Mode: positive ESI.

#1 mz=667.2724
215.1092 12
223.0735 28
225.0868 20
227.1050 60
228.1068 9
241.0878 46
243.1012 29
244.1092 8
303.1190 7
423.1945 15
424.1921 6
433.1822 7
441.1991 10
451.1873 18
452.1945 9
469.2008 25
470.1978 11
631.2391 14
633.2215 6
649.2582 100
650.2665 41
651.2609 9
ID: Ion formula probably C36H43O12+. Another ion of the same compound would help confirm this. Retention time: 509 s.
Peak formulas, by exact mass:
- 223.0735 C15H11O2+
- 227.1050 C15H15O2+
- 243.1012 C15H15O3+
- 303.1190 C17H19O5+
- 423.1945 C29H27O3+
- 433.1822 C23H29O8+
- 649.2582 C36H41O11+ (loss of H2O)
- 650.2665 C36H42O11+•

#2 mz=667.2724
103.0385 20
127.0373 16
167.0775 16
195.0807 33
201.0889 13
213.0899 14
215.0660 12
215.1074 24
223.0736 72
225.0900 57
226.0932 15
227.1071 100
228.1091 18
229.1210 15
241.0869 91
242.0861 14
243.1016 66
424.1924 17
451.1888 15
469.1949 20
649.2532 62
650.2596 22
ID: Ion formula probably C36H43O12+. Another ion of the same compound would help confirm this. Retention time: 509 s.
Peak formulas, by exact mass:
- 103.0385 C4H7O3+
- 127.0373 C6H7O3+
- 195.0807 C14H11O+
- 201.0889 C13H13O2+
- 213.0899 C14H13O2+
- 223.0736 C15H11O2+
- 227.1071 C15H15O2+
- 229.1210 C15H17O2+
- 243.1016 C15H15O3+
- 469.1949 C30H29O5+

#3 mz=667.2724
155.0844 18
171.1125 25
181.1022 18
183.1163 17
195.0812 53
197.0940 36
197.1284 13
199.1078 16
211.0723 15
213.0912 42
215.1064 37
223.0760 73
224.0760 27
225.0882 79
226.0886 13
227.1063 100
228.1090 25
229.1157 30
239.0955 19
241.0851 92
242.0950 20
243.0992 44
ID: Ion formula probably C36H43O12+. Another ion of the same compound would help confirm this. Retention time: 509 s.
Peak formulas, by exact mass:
- 155.0844 C12H11+
- 183.1163 C14H15+
- 197.0940 C14H13O+
- 213.0912 C14H13O2+
- 215.1064 C14H15O2+
- 223.0760 C15H11O2+
- 227.1063 C15H15O2+
- 241.0851 C15H13O3+
- 243.0992 C15H15O3+

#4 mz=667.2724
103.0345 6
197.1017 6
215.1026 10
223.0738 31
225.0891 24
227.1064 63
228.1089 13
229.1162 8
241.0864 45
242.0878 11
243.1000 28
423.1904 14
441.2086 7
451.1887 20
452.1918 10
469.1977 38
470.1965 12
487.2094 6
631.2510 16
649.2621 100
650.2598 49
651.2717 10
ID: Ion formula probably C36H43O12+. Another ion of the same compound would help confirm this. Retention time: 510 s.
Peak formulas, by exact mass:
- 197.1017 C7H17O6+
- 223.0738 C15H11O2+
- 227.1064 C15H15O2+
- 241.0864 C15H13O3+
- 243.1000 C15H15O3+
- 423.1904 C29H27O3+
- 441.2086 C22H33O9+
- 469.1977 C30H29O5+
- 487.2094 C30H31O6+
- 631.2510 C36H39O10+ (loss of 2 H2O)
- 649.2621 C36H41O11+ (loss of H2O)

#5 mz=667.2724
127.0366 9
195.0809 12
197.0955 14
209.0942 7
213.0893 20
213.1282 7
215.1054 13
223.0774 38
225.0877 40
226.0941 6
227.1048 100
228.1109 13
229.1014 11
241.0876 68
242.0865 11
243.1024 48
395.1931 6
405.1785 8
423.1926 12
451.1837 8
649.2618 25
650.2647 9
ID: Ion formula C36H43O12+; adduct and structure open. Another ion of the same compound would help confirm this. Retention time: 511 s.

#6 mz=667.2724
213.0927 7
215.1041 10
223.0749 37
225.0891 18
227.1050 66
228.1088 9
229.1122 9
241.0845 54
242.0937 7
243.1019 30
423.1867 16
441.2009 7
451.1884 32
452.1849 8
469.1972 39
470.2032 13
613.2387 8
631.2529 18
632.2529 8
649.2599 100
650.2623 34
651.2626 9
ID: Ion formula probably C36H43O12+. Retention time: 513 s.
Peak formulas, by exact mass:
- 215.1041 C14H15O2+
- 223.0749 C15H11O2+
- 227.1050 C15H15O2+
- 241.0845 C15H13O3+
- 243.1019 C15H15O3+
- 423.1867 C18H31O11+
- 441.2009 C29H29O4+
- 469.1972 C30H29O5+
- 613.2387 C36H37O9+ (loss of 3 H2O)
- 631.2529 C36H39O10+ (loss of 2 H2O)
- 649.2599 C36H41O11+ (loss of H2O)

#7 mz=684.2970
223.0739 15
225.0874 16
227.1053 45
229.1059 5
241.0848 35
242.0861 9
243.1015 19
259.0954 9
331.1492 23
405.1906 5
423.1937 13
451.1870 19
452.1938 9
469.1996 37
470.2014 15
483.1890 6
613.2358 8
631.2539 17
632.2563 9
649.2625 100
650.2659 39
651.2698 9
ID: C36H46NO12+; most likely C36H42O12 as [M+NH4]+. No structure assigned. This scan alone may not settle the call. Retention time: 514 s.
Peak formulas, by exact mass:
- 223.0739 C15H11O2+
- 227.1053 C15H15O2+
- 229.1059 C11H17O5+
- 241.0848 C15H13O3+
- 243.1015 C15H15O3+
- 259.0954 C15H15O4+
- 405.1906 C22H29O7+
- 613.2358 C36H37O9+ (loss of H9NO3)
- 631.2539 C36H39O10+ (loss of 2 H2O + NH3)
- 649.2625 C36H41O11+ (loss of H2O + NH3)

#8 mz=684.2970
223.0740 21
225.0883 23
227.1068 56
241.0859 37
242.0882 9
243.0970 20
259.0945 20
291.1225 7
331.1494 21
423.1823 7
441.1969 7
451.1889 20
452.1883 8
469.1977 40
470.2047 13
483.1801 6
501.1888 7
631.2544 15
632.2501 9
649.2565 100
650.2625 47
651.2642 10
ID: C36H46NO12+; most likely C36H42O12 as [M+NH4]+. No structure assigned. This scan alone may not settle the call. Retention time: 516 s.
Peak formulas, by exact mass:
- 223.0740 C15H11O2+
- 227.1068 C15H15O2+
- 241.0859 C15H13O3+
- 259.0945 C15H15O4+
- 291.1225 C16H19O5+
- 423.1823 C18H31O11+
- 452.1883 C22H30NO9+
- 470.2047 C30H30O5+•
- 483.1801 C23H31O11+
- 631.2544 C36H39O10+ (loss of 2 H2O + NH3)
- 632.2501 C35H38NO10+ (loss of CH8O2)
- 649.2565 C36H41O11+ (loss of H2O + NH3)

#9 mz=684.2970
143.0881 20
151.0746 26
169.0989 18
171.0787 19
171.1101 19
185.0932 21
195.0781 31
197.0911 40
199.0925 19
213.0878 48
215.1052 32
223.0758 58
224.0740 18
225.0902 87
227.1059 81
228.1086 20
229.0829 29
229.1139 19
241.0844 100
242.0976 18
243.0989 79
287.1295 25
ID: Ion formula C36H46NO12+; adduct and structure open. This scan alone may not settle the call. Retention time: 517 s.
Peak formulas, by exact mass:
- 151.0746 C9H11O2+
- 171.0787 C12H11O+
- 195.0781 C14H11O+
- 215.1052 C14H15O2+
- 223.0758 C15H11O2+
- 224.0740 C7H14NO7+
- 227.1059 C15H15O2+
- 241.0844 C15H13O3+
- 243.0989 C15H15O3+
- 287.1295 C20H17NO+•

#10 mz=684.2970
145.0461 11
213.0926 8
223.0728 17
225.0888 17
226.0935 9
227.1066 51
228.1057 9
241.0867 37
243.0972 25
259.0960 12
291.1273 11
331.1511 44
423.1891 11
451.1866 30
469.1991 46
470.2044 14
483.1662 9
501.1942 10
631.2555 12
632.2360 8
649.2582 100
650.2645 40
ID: Ion formula C36H46NO12+; adduct and structure open. This scan alone may not settle the call. Retention time: 518 s.
Peak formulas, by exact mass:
- 223.0728 C15H11O2+
- 227.1066 C15H15O2+
- 228.1057 C7H18NO7+
- 241.0867 C18H11N+•
- 259.0960 C15H15O4+
- 331.1511 C19H23O5+
- 423.1891 C21H29NO8+•
- 483.1662 C26H27O9+
- 501.1942 C23H33O12+
- 631.2555 C36H39O10+ (loss of 2 H2O + NH3)
- 649.2582 C36H41O11+ (loss of H2O + NH3)

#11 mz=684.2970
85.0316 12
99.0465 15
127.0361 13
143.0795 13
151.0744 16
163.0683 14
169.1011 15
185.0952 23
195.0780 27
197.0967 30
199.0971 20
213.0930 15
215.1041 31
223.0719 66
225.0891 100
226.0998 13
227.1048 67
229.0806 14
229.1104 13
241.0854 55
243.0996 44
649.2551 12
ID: C36H46NO12+; most likely C36H42O12 as [M+NH4]+. No structure assigned. This scan alone may not settle the call. Retention time: 518 s.
Peak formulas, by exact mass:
- 151.0744 C9H11O2+
- 169.1011 C13H13+
- 185.0952 C13H13O+
- 195.0780 C14H11O+
- 199.0971 C13H13NO+•
- 215.1041 C14H15O2+
- 227.1048 C15H15O2+
- 241.0854 C15H13O3+
- 243.0996 C15H15O3+

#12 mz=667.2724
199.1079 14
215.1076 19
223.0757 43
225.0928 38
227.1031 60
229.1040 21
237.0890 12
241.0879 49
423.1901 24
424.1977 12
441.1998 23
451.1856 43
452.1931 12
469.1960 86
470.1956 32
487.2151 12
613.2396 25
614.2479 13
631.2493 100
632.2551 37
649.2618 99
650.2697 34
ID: Ion formula probably C36H43O12+. Retention time: 523 s.
Peak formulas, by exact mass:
- 223.0757 C15H11O2+
- 237.0890 C16H13O2+
- 423.1901 C29H27O3+
- 452.1931 C30H28O4+•
- 469.1960 C30H29O5+
- 487.2151 C23H35O11+
- 613.2396 C36H37O9+ (loss of 3 H2O)
- 614.2479 C36H38O9+•
- 631.2493 C36H39O10+ (loss of 2 H2O)
- 649.2618 C36H41O11+ (loss of H2O)
- 650.2697 C36H42O11+•

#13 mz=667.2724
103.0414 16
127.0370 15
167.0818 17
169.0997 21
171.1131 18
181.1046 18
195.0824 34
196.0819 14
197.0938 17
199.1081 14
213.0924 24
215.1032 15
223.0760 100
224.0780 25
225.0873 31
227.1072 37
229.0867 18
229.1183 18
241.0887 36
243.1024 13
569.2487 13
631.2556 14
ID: No formula scored well. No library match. Retention time: 524 s.

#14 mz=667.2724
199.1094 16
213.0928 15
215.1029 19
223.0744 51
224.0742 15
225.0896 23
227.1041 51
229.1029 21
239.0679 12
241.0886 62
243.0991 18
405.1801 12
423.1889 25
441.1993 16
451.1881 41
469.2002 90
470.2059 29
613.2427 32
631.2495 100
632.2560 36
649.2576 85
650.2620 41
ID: Ion formula probably C36H43O12+. Retention time: 525 s.
Peak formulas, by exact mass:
- 199.1094 C14H15O+
- 223.0744 C15H11O2+
- 227.1041 C15H15O2+
- 239.0679 C15H11O3+
- 243.0991 C15H15O3+
- 469.2002 C30H29O5+
- 613.2427 C36H37O9+ (loss of 3 H2O)
- 631.2495 C36H39O10+ (loss of 2 H2O)
- 632.2560 C36H40O10+•
- 649.2576 C36H41O11+ (loss of H2O)

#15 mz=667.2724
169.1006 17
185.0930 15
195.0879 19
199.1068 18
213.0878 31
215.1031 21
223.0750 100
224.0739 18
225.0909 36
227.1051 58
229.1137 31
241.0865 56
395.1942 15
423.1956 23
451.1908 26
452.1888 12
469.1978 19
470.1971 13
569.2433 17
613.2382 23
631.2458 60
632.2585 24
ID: Ion formula probably C36H43O12+. Retention time: 525 s.
Peak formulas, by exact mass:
- 169.1006 C13H13+
- 223.0750 C15H11O2+
- 227.1051 C15H15O2+
- 241.0865 C15H13O3+
- 423.1956 C29H27O3+
- 451.1908 C23H31O9+
- 452.1888 C19H32O12+•
- 469.1978 C30H29O5+
- 613.2382 C36H37O9+ (loss of 3 H2O)
- 631.2458 C36H39O10+ (loss of 2 H2O)
- 632.2585 C36H40O10+•

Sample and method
Sample origin: Sarcandra hainanensis
MS platform: 6520B Q-TOF LC/MS
Material: plant extract
Project: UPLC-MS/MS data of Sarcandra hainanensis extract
